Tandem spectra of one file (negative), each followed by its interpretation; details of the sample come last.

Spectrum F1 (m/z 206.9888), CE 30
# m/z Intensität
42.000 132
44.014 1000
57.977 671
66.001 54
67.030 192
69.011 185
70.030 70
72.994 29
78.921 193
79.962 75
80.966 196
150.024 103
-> Ion formula probably C7H8ClO3S-. Another ion of the same compound would help confirm this. Much of the strong signal is not assigned to this ion. Eluted at 51 s.

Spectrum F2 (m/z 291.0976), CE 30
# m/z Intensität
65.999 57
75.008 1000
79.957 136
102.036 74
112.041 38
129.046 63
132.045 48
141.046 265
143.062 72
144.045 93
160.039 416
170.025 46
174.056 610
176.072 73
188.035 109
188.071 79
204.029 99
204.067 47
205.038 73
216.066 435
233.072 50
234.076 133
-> Ion formula probably C14H15N2O5-. Eluted at 36 s.
Annotated peaks: 234.076 C12H12NO4-; 216.066 C12H10NO3-; 204.067 C11H10NO3-; 204.029 C10H6NO4-; 188.071 C11H10NO2-; 188.035 C10H6NO3-; 176.072 C10H10NO2-; 174.056 C10H8NO2-; 160.039 C9H6NO2-; 144.045 C9H6NO-; 143.062 C9H7N2-; 141.046 C9H5N2-; 132.045 C8H6NO-; 129.046 C8H5N2-; 102.036 C7H4N-; 75.008 C2H3O3-; 65.999 C3NO-

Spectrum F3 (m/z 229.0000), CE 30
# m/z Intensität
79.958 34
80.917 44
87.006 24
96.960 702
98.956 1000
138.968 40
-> Ion formula probably C5H9O8S-. Another ion of the same compound would help confirm this. Eluted at 56 s.

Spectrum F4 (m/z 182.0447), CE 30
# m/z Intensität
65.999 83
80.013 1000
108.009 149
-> Ion formula C8H8NO4-; adduct and structure open. Eluted at 25 s.
Annotated peaks: 80.013 C4H2NO-; 65.999 C3NO-

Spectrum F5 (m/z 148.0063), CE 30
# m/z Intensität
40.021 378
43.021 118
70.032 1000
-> Likely formula C4H7NO3S ([M-H]-, ion C4H6NO3S-). Eluted at 41 s.
Annotated peaks: 70.032 C3H4NO-; 40.021 C2H2N-

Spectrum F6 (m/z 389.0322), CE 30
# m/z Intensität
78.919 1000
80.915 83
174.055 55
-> Reads as inorganic or metal-containing ion. Eluted at 53 s.

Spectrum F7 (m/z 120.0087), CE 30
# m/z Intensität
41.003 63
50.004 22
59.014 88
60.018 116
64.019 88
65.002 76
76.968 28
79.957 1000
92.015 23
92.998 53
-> Ion formula probably C6H2NO2-. Much of the strong signal is not assigned to this ion. Eluted at 45 s.

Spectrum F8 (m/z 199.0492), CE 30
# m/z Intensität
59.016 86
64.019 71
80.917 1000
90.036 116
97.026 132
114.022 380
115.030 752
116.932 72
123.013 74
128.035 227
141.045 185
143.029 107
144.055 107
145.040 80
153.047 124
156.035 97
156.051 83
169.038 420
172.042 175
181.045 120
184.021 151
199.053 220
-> Ion formula probably C11H7N2O2-. Another ion of the same compound would help confirm this. Eluted at 48 s.

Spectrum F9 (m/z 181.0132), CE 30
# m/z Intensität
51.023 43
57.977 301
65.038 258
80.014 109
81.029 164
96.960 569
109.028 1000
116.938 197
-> Likely formula C8H6O5 ([M-H]-, ion C8H5O5-). Much of the strong signal is not assigned to this ion. Eluted at 29 s.

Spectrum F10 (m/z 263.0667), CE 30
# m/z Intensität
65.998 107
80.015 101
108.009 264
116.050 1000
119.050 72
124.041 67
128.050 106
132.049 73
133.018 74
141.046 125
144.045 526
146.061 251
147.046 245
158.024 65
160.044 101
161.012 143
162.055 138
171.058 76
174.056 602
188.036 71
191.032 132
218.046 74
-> Ion formula probably C12H11N2O5-. Eluted at 37 s.
Annotated peaks: 218.046 C11H8NO4-; 188.036 C10H6NO3-; 174.056 C10H8NO2-; 171.058 C10H7N2O-; 162.055 C9H8NO2-; 147.046 C9H7O2-; 146.061 C9H8NO-; 144.045 C9H6NO-; 141.046 C9H5N2-; 128.050 C9H6N-; 124.041 C6H6NO2-; 119.050 C8H7O-; 116.050 C8H6N-; 80.015 C4H2NO-; 65.998 C3NO-

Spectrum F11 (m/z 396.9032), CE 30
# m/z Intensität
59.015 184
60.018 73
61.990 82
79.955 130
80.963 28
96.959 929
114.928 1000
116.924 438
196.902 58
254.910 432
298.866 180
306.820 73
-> Reads as inorganic or metal-containing ion. Eluted at 21 s.

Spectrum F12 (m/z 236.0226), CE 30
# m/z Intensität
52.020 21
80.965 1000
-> Ion formula probably C7H10NO6S-. This scan alone may not settle the call. Eluted at 45 s.
Annotated peaks: 80.965 HO3S-

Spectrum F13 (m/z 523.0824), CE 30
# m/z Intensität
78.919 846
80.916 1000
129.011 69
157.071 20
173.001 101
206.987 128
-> Reads as inorganic or metal-containing ion. Eluted at 54 s.

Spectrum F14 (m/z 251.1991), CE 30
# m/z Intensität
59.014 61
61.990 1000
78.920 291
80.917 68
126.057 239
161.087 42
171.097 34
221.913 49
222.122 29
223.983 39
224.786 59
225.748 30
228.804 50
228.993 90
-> Ion formula probably C16H27O2-. This scan alone may not settle the call. Much of the strong signal is not assigned to this ion. Eluted at 50 s.

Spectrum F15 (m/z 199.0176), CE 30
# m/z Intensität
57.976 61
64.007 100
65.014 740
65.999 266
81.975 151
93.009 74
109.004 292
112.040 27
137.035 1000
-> Likely formula C7H8N2O3S ([M-H]-, ion C7H7N2O3S-). Eluted at 23 s.
Annotated peaks: 137.035 C6H5N2O2-; 109.004 C4HN2O2-; 93.009 C4HN2O-; 81.975 C3NS-; 65.999 C3NO-; 65.014 C3HN2-; 57.976 CNS-

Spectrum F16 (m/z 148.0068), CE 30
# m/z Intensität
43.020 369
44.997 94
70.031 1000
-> Ion formula probably C4H6NO3S-. Eluted at 62 s.
Annotated peaks: 70.031 C3H4NO-; 44.997 CHO2-; 43.020 C2H3O-
Candidates for C4H7NO3S [M-H]-, with the chance of each: 0.37 2-formamido-3-sulfanylpropanoic acid, O=CNC(CS)C(=O)O; 0.63 something else

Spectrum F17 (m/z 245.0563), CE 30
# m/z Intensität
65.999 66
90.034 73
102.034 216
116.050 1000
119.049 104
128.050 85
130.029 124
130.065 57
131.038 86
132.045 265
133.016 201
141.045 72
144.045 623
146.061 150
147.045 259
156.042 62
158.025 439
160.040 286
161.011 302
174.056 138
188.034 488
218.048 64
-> Likely formula C12H10N2O4 ([M-H]-, ion C12H9N2O4-). Eluted at 36 s.
Annotated peaks: 218.048 C11H8NO4-; 188.034 C10H6NO3-; 174.056 C10H8NO2-; 160.040 C9H6NO2-; 147.045 C9H7O2-; 146.061 C9H8NO-; 144.045 C9H6NO-; 141.045 C9H5N2-; 132.045 C8H6NO-; 130.065 C9H8N-; 128.050 C9H6N-; 119.049 C8H7O-; 116.050 C8H6N-; 102.034 C7H4N-; 90.034 C6H4N-; 65.999 C3NO-

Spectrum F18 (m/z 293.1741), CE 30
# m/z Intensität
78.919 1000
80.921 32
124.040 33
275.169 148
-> Ion formula probably C17H25O4-. This scan alone may not settle the call. Much of the strong signal is not assigned to this ion. Eluted at 54 s.

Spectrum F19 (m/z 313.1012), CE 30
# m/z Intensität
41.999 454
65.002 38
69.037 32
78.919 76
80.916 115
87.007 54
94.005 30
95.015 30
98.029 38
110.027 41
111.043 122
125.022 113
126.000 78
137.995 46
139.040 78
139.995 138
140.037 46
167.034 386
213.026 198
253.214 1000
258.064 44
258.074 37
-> Ion formula probably C13H17N2O7-. Eluted at 51 s.
Annotated peaks: 258.064 C10H12NO7-; 167.034 C8H7O4-; 140.037 C6H6NO3-; 139.040 C7H7O3-; 41.999 CNO-

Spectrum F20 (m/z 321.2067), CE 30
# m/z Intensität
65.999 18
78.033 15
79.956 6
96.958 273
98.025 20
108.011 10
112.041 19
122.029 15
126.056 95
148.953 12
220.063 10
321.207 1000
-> [M-H]- of C16H34O4S; a weak lead is Hexadecyl sulfate, CCCCCCCCCCCCCCCCOS(=O)(=O)O or something close to it. Class: Organic sulfuric acids and derivatives. This scan alone may not settle the call. Eluted at 25 s.
Annotated peaks: 321.207 C16H33O4S- precursor; 96.958 HO4S-
Candidates for C16H34O4S [M-H]-, with the chance of each: 0.32 Hexadecyl sulfate, CCCCCCCCCCCCCCCCOS(=O)(=O)O; 0.04 2-hexyldecyl hydrogen sulfate, CCCCCCCCC(CCCCCC)COS(=O)(=O)O; 0.03 13-methylpentadecyl hydrogen sulfate, CCC(C)CCCCCCCCCCCCOS(=O)(=O)O; 0.03 8-methylpentadecyl hydrogen sulfate, CCCCCCCC(C)CCCCCCCOS(=O)(=O)O; 0.03 4-methylpentadecyl hydrogen sulfate, CCCCCCCCCCCC(C)CCCOS(=O)(=O)O; 0.55 something else

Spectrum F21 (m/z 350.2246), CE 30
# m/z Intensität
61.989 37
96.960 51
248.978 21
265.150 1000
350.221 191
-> Ion formula probably C22H28N3O-. The spectrum may be mixed. Eluted at 15 s.

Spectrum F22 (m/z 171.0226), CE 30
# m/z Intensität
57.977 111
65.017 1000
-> Ion formula probably C8H8ClO2-. Another ion of the same compound would help confirm this. Eluted at 22 s.

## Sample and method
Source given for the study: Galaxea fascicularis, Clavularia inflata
Instrument: ABI Sciex 6600 TripleTOF
Study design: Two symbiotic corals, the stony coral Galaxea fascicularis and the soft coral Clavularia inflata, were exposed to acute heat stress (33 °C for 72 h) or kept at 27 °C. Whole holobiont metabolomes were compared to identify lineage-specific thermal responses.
Sample: material: whole coral holobiont; treatment: heat stress (33 °C); method: HILIC, negative mode; time: 72 h
Project: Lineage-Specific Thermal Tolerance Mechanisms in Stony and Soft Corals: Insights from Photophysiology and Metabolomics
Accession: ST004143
